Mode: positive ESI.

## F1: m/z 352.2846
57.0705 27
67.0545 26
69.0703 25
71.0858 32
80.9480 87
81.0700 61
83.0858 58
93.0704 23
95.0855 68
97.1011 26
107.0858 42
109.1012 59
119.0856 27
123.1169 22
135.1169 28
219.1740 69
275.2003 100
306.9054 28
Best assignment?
C21H38NO3+; most likely C21H34O3 as [M+NH4]+. No structure assigned. Confidence 0.78. Elutes at 4.9 min.
Peak assignments: 275.2003 C18H27O2+ (C3H11NO lost) | 219.1740 C15H23O+ | 135.1169 C10H15+ | 123.1169 C9H15+ | 119.0856 C9H11+ | 109.1012 C8H13+ | 107.0858 C8H11+ | 97.1011 C7H13+ | 95.0855 C7H11+ | 93.0704 C7H9+ | 83.0858 C6H11+ | 81.0700 C6H9+ | 71.0858 C5H11+ | 69.0703 C5H9+ | 67.0545 C5H7+ | 57.0705 C4H9+

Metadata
Source given for the study: environmental samples
Acquired on: Q Exactive
Preparation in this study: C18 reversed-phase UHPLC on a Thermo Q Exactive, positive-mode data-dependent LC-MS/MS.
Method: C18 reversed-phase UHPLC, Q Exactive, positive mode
Title: EMP 500 Metabolomics
Keywords: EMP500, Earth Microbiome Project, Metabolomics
